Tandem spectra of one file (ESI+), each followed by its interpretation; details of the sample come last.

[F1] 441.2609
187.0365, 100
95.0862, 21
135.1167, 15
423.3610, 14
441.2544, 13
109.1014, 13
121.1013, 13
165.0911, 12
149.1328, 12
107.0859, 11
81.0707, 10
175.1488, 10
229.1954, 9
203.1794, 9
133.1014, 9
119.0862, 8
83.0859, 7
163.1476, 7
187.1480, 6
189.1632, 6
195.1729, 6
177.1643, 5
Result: Likely formula C25H38O5 ([M+Na]+, ion C25H38NaO5+). Estimated probability 0.75. tR 367 s.
Peak formulas, by exact mass: 81.0707: C6H9+ | 83.0859: C6H11+ | 95.0862: C7H11+ | 107.0859: C8H11+ | 109.1014: C8H13+ | 119.0862: C9H11+ | 121.1013: C9H13+ | 133.1014: C10H13+ | 135.1167: C10H15+ | 149.1328: C11H17+ | 163.1476: C12H19+ | 165.0911: C10H13O2+ | 175.1488: C13H19+ | 177.1643: C13H21+ | 187.0365: C9H8NaO3+ | 187.1480: C14H19+ | 189.1632: C14H21+ | 195.1729: C11H24NaO+ | 203.1794: C15H23+ | 229.1954: C17H25+

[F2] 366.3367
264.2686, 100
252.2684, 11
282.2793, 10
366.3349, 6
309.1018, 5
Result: Tentatively the lipid Cer 23:1;O2 (C23H45NO3, [M+H-H2O]+). Estimated probability 0.60. tR 377 s.
Peak formulas, by exact mass: 252.2684: C17H34N+ | 264.2686: C18H34N+ | 282.2793: C18H36NO+ | 366.3349: precursor

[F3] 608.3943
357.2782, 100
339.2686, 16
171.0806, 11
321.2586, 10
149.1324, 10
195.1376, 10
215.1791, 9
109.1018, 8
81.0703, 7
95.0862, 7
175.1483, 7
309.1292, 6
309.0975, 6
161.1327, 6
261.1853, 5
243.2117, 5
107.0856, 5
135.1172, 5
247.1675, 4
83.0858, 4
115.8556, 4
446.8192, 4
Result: Candidate ion formulas, none certain: C37H54NO6+ (score 0.66, explains 93%). Under C37H54NO6+: main product ions: 357.2782 C24H37O2+, 339.2686 C24H35O+, 321.2586 C24H33+, 309.1292 C23H17O+, 261.1853 C17H25O2+, 243.2117 C18H27+, 215.1791 C16H23+, 195.1376 C12H19O2+, 175.1483 C13H19+, 171.0806 C12H11O+, 161.1327 C12H17+, 149.1324 C11H17+, 135.1172 C10H15+, 109.1018 C8H13+, 107.0856 C8H11+, 95.0862 C7H11+, 83.0858 C6H11+, 81.0703 C6H9+. tR 368 s.

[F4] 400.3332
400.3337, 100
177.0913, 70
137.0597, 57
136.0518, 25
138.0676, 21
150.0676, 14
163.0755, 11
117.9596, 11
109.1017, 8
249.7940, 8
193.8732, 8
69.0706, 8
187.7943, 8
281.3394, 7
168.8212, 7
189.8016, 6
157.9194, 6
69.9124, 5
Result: By mass alone: 109.1017 C8H13+, 69.0706 C5H9+. Candidate ion formulas, none certain: C23H47NO2P+ (score 0.15, explains 62%). tR 402 s.

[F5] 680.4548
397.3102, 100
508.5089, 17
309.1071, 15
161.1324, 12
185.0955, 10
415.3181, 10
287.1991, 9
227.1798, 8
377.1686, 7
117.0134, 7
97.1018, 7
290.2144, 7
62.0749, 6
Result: By mass alone: 161.1324 C12H17+, 97.1018 C7H13+. tR 394 s.

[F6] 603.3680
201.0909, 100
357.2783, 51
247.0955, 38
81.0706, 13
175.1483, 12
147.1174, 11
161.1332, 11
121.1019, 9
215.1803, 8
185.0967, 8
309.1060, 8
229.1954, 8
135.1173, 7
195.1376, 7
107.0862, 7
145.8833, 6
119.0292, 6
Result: Ion formula probably C38H51O6+. Estimated probability 0.72. tR 367 s.
Peak formulas, by exact mass: 81.0706: C6H9+ | 107.0862: C8H11+ | 121.1019: C9H13+ | 135.1173: C10H15+ | 147.1174: C11H15+ | 161.1332: C12H17+ | 175.1483: C13H19+ | 185.0967: C13H13O+ | 195.1376: C12H19O2+ | 201.0909: C13H13O2+ | 215.1803: C16H23+ | 229.1954: C17H25+ | 357.2783: C24H37O2+

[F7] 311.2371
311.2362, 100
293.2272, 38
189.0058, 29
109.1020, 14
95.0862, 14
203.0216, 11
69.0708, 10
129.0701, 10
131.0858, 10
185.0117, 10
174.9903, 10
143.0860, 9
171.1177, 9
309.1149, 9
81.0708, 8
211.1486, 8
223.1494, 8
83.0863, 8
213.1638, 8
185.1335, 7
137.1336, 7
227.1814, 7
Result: Ion formula probably C22H31O+. Estimated probability 0.69. tR 380 s.
Peak formulas, by exact mass: 69.0708: C5H9+ | 81.0708: C6H9+ | 83.0863: C6H11+ | 95.0862: C7H11+ | 109.1020: C8H13+ | 129.0701: C10H9+ | 131.0858: C10H11+ | 137.1336: C10H17+ | 143.0860: C11H11+ | 171.1177: C13H15+ | 185.1335: C14H17+ | 211.1486: C16H19+ | 213.1638: C16H21+ | 223.1494: C17H19+ | 293.2272: C22H29+ | 311.2362: precursor

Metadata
Sample origin: Homo sapiens
Mass spectrometer: Q Exactive
Extract: methanol-water (1:1)
Time: visit T1
Clinical group: rheumatoid arthritis
Method: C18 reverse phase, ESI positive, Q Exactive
Material: feces
Treatment: anti-inflammatory diet
Title: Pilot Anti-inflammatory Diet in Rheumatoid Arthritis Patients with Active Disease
